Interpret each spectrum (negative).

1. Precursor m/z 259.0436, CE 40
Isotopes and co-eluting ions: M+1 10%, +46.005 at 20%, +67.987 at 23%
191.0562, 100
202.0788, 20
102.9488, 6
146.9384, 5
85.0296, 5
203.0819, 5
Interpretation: [M-H+HCOONa]- of C7H12O6, probably Quinic acid, O=C(O)C1(O)CC(O)C(O)C(O)C1. Another ion of the same compound would help confirm this. Confidence 0.74. RT = 2.3 min.
Annotated peaks: m/z 191.0562 C7H11O6- quinate; m/z 85.0296 C4H5O2-

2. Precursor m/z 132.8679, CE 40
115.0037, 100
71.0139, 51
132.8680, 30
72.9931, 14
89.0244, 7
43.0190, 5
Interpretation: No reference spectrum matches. Formula: undetermined. The spectrum may be mixed. RT = 2.3 min

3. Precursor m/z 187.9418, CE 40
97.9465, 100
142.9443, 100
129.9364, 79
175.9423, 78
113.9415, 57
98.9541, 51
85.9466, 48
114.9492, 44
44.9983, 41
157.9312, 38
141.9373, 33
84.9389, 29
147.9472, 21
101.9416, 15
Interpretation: Reads as inorganic or metal-containing ion. Confidence 0.80. RT = 2.3 min

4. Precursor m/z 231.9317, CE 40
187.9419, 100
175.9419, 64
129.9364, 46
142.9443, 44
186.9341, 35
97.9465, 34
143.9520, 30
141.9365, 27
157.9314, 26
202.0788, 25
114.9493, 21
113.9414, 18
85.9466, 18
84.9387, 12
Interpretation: Reads as inorganic or metal-containing ion. Confidence 0.80. RT = 2.3 min

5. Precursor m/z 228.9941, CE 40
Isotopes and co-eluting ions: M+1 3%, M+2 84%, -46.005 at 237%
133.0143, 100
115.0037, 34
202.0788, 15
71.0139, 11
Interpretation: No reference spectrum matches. Formula candidates: C5H10O6PS- (score 0.59, explains 65%); C6H10ClO5S- (score 0.17, explains 65%). By mass alone: 115.0037 C4H3O4-, 71.0139 C3H3O2-. RT = 2.3 min

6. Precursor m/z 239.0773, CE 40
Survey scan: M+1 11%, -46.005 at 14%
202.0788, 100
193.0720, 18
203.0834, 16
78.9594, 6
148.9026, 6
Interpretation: Ion formula probably C8H15O8-. Much of the strong signal is not assigned to this ion. RT = 2.3 min

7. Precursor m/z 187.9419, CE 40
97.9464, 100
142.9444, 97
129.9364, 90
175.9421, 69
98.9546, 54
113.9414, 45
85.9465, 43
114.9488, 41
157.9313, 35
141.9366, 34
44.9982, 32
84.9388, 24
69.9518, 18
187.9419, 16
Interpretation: Reads as inorganic or metal-containing ion. Confidence 0.80. RT = 2.3 min

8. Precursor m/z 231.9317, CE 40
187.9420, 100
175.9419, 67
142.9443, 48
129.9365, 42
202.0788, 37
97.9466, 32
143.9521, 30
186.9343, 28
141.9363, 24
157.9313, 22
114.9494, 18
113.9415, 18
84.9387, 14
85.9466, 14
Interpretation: Reads as inorganic or metal-containing ion. Confidence 0.80. RT = 2.3 min

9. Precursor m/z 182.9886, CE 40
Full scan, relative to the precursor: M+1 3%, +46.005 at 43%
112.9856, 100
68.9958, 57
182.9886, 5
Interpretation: Ion formula probably C3HF6O2-. Confidence 0.82. RT = 2.4 min.
Annotated peaks: m/z 182.9886 C3HF6O2- precursor; m/z 112.9856 C2F3O2-; m/z 68.9958 CF3-

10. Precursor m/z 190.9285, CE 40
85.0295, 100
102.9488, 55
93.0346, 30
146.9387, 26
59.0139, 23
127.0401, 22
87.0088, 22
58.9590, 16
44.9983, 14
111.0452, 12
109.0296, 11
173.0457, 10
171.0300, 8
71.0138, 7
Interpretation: Reads as inorganic or metal-containing ion. A better scan would help confirm this. Confidence 0.78. The spectrum may be mixed. RT = 2.4 min

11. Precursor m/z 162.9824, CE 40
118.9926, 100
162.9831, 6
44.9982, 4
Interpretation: [M-H]- of C3HF5O2, probably PFPrA, O=C(O)C(F)(F)C(F)(F)F. Likely class: Alkyl halides. Confidence 0.80. RT = 2.4 min.
Annotated peaks: m/z 162.9831 C3F5O2- precursor; m/z 118.9926 C2F5-
Structure candidates for C3HF5O2 [M-H]-, most likely first: PFPrA, O=C(O)C(F)(F)C(F)(F)F, p=0.80; not listed, p=0.20

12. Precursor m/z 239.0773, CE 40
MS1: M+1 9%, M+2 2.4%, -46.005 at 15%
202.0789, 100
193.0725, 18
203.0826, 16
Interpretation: Ion formula probably C8H15O8-. Much of the strong signal is not assigned to this ion. RT = 2.4 min

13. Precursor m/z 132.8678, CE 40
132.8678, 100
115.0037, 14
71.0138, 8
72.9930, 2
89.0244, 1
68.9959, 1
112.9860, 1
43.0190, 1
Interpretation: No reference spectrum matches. Formula: undetermined. RT = 2.4 min

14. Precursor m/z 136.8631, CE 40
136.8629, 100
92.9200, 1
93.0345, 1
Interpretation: Reads as inorganic or metal-containing ion. A better scan would help confirm this. Confidence 0.78. RT = 2.4 min

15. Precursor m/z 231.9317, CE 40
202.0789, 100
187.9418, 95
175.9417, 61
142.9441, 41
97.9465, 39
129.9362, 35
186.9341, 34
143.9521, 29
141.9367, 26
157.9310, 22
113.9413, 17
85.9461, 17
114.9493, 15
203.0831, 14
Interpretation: Reads as inorganic or metal-containing ion. Confidence 0.80. RT = 2.4 min

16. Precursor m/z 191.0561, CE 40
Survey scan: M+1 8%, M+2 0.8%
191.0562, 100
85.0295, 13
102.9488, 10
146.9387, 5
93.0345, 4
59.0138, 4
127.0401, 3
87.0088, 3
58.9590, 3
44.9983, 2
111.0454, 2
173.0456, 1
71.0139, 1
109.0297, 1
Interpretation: [M-H]- of C7H12O6, probably Quinic acid, O=C(O)C1(O)CC(O)C(O)C(O)C1. Likely class: Organooxygen compounds. Confidence 0.78. RT = 2.4 min.
Annotated peaks: m/z 191.0562 C7H11O6- precursor; m/z 173.0456 C7H9O5-; m/z 127.0401 C6H7O3-; m/z 111.0454 C6H7O2-; m/z 109.0297 C6H5O2-; m/z 93.0345 C6H5O-; m/z 87.0088 C3H3O3-; m/z 85.0295 C4H5O2-; m/z 71.0139 C3H3O2-; m/z 59.0138 C2H3O2- acetate or sugar cross-ring ion; m/z 44.9983 CHO2-
Structure candidates for C7H12O6 [M-H]-, most likely first: Quinic acid, O=C(O)C1(O)CC(O)C(O)C(O)C1, p=0.78; not listed, p=0.22

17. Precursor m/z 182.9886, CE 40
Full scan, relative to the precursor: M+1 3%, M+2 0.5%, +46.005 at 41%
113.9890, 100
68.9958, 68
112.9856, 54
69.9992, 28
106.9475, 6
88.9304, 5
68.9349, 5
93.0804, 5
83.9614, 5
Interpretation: Ion formula probably C3HF6O2-. Much of the strong signal is not assigned to this ion. RT = 2.4 min

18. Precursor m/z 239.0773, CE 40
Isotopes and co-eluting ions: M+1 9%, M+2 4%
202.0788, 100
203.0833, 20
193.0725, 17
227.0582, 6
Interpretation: Ion formula probably C8H15O8-. Much of the strong signal is not assigned to this ion. RT = 2.4 min

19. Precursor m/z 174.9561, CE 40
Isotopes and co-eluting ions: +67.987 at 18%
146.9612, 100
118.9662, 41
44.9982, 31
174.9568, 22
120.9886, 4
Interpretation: Reads as inorganic or metal-containing ion. Confidence 0.65. RT = 2.4 min

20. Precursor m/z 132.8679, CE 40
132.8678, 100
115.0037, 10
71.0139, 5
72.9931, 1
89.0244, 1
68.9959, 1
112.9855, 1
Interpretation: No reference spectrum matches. Formula: undetermined. RT = 2.4 min

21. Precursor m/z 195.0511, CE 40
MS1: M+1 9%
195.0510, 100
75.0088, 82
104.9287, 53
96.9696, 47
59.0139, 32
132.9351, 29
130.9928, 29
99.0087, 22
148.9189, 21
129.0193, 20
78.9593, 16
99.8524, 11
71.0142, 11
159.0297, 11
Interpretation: [M-H]- of C6H12O7; a weak lead is Gluconic acid, O=C(O)C(O)C(O)C(O)C(O)CO or something close to it. RT = 2.4 min

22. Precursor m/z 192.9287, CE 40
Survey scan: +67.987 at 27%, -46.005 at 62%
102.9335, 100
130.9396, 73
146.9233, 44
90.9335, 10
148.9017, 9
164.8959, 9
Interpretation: Reads as inorganic or metal-containing ion. Confidence 0.80. RT = 2.4 min

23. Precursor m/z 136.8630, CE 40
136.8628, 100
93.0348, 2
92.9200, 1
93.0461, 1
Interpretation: Reads as inorganic or metal-containing ion. A better scan would help confirm this. Confidence 0.78. RT = 2.4 min

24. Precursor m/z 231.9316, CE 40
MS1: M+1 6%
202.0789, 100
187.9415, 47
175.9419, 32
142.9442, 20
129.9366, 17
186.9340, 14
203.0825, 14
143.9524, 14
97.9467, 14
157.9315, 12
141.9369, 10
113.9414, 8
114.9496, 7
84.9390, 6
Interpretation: Reads as inorganic or metal-containing ion. Confidence 0.80. RT = 2.5 min

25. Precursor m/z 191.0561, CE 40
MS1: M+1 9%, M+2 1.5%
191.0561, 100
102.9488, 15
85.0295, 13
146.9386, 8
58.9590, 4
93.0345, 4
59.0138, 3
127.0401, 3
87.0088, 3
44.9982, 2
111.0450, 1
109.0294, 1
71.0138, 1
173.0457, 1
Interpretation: Composition C7H11O6-; not identified further. Likely class: Organooxygen compounds. Confidence 1.00. RT = 2.5 min.
Annotated peaks: m/z 191.0561 C7H11O6- precursor; m/z 173.0457 C7H9O5-; m/z 127.0401 C6H7O3-; m/z 111.0450 C6H7O2-; m/z 109.0294 C6H5O2-; m/z 93.0345 C6H5O-; m/z 87.0088 C3H3O3-; m/z 85.0295 C4H5O2-; m/z 71.0138 C3H3O2-; m/z 59.0138 C2H3O2-; m/z 44.9982 CHO2-

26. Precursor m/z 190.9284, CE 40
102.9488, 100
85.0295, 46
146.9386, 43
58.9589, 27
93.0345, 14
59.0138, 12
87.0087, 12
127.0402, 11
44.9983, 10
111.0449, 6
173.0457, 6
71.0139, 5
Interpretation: Reads as inorganic or metal-containing ion. A better scan would help confirm this. Confidence 0.78. The spectrum may be mixed. RT = 2.5 min

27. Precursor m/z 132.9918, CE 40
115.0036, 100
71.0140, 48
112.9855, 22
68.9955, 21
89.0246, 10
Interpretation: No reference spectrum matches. Formula: undetermined. By mass alone: 71.0140 C3H3O2-. The spectrum may be mixed. RT = 2.5 min

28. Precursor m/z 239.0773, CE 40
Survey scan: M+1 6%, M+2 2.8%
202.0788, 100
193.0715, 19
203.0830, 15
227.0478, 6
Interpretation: Ion formula probably C8H15O8-. Much of the strong signal is not assigned to this ion. RT = 2.5 min

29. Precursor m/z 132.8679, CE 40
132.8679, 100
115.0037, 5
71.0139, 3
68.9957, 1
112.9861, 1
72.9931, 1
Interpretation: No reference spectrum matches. Formula: undetermined. RT = 2.5 min

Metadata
Acquired on: Thermo Orbitrap Exploris 240
Run type: pooled QC
Run details: chromatography: HILIC; Acquity BEH (50 mm length × 2.1 mm i.d. 1.7 µm particle size); treatment factor: No Treatment; tissue factor: Pooled Sample
Dataset: Untargeted analysis of Gastrolobium bilobum
Accession: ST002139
